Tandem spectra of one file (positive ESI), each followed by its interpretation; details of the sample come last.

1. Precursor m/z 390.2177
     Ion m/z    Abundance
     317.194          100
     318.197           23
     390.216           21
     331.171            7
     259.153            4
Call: Tentative composition C17H34NaO8+. What was isolated is the M+1 isotope of that ion. It comes off at 4.5 min.

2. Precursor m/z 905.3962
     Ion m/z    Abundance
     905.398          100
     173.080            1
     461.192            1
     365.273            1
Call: Tentative composition C49H54N8NaO8+. It comes off at 6.2 min.
Structure candidates for C49H54N8O8 [M+Na]+, most likely first: Velpatasvir, COCC1CC(c2ncc(-c3ccc4c(c3)COc3cc5c(ccc6nc(C7CCC(C)N7C(=O)C(NC(=O)OC)C(C)C)[nH]c65)cc3-4)[nH]2)N(C(=O)C(NC(=O)OC)c2ccccc2)C1 0.30 | something else 0.70

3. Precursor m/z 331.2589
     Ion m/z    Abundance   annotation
     196.133          100
     214.143           81 C11H20NO3+
     124.113           12    C8H14N+
     118.122           10   C6H16NO+
     168.137           10  C10H18NO+
     197.137           10
     215.146            8
     152.108            4   C9H14NO+
Call: Tentative composition C17H35N2O4+. It comes off at 3.5 min.

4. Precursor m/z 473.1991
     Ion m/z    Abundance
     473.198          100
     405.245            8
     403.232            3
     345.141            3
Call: Composition C20H34NaO11+; not identified further. This ion alone may not settle the call. It comes off at 4.7 min.

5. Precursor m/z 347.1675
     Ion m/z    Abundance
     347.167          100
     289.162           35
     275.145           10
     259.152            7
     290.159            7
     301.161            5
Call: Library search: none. No formula scored well. Precursor loses CH2O2 to 301.161. It comes off at 3.6 min.

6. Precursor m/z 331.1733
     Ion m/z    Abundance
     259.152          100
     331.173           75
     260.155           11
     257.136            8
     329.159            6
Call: Ion C14H28NaO7+, likely [M+Na]+ of C14H28O7; structure open. This scan alone may not settle the call. It comes off at 4.1 min.
Structure candidates for C14H28O7 [M+Na]+, most likely first: CCCOCCOCCOCCOCCOCCC(=O)O 0.13 | 2-[2-[2-[2-(2-butoxyethoxy)ethoxy]ethoxy]ethoxy]acetic acid, CCCCOCCOCCOCCOCCOCC(=O)O 0.09 | CC(CO)OCC(C)OCC(C)OCC(C)OCC(=O)O 0.03 | something else 0.75

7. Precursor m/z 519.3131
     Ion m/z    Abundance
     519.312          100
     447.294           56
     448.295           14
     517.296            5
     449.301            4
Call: Ion C24H48NaO10+, likely [M+Na]+ of C24H48O10; structure open. This scan alone may not settle the call. It comes off at 5.8 min.
Structure candidates for C24H48O10 [M+Na]+, most likely first: CC(O)COC(C)COC(C)COC(C)COC(C)COC(C)COC(C)COCCC(=O)O 0.16 | CC(O)COC(C)COC(C)COC(C)COC(C)COC(C)COC(C)COC(C)C(=O)O (in silico) 0.03 | something else 0.81

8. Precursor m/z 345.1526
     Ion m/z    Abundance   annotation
     345.152          100  precursor
     257.102            3
     289.161            3 C12H26NaO6+ loss of C2O2
Call: Tentatively bis[2-(2-hydroxyethoxy)ethyl] hexanedioate, O=C(CCCCC(=O)OCCOCCO)OCCOCCO (C14H26O8, [M+Na]+). Likely class: Fatty Acyls. This ion alone may not settle the call. It comes off at 3.7 min.

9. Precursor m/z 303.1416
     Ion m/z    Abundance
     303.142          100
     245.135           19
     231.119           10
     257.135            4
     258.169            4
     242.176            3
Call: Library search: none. Formula candidates: C18H23O2S+, score 0.30; C12H24NaO7+, score 0.17. Precursor loses CH2O2 to 257.135. It comes off at 3.4 min.

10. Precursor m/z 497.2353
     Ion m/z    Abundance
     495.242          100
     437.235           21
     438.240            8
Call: Composition C20H42KO11+; not identified further. This ion alone may not settle the call. Some main peaks are unassigned, so the spectrum may be mixed. It comes off at 3.7 min.

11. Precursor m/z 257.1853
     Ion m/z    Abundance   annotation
     257.185          100  precursor
     239.175           26 C13H23N2O2+ loss of H2O
     195.148            8 C11H19N2O+ loss of C2H6O2
     213.159            6 C11H21N2O2+ loss of C2H4O
     240.178            5
     141.104            5  C7H13N2O+
     185.075            4
     196.132            4 C11H18NO2+ loss of C2H7NO
Call: Ion C13H25N2O3+, likely [M+H]+ of C13H24N2O3; structure open. This scan alone may not settle the call. It comes off at 3.0 min.
Structure candidates for C13H24N2O3 [M+H]+, most likely first: 6-(5-butyl-2-oxoimidazolidin-4-yl)hexanoic acid, CCCCC1NC(=O)NC1CCCCCC(=O)O 0.07 | CC(O)C12CN3CC(C)(CN(C1)C3(C)CO)C2O (in silico) 0.05 | something else 0.88

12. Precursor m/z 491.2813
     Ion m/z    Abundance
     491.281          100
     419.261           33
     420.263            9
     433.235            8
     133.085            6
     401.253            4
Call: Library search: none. Formula candidates: C28H43O5S+, score 0.11. It comes off at 5.0 min.

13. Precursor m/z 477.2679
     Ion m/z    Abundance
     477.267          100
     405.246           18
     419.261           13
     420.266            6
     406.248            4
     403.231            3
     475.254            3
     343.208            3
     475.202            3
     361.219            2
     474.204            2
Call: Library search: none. Formula candidates: C27H41O5S+, score 0.17. It comes off at 4.8 min.

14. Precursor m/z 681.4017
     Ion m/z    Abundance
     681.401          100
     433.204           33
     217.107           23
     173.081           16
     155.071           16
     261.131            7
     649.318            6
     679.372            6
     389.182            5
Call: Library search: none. Formula candidates: C40H57O9+, score 0.19; C33H61O14+, score 0.13. It comes off at 5.6 min.

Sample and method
Organism listed for the study: Homo sapiens
Mass spectrometer: maXis
Sample: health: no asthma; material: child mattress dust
Title: Mattress Dust
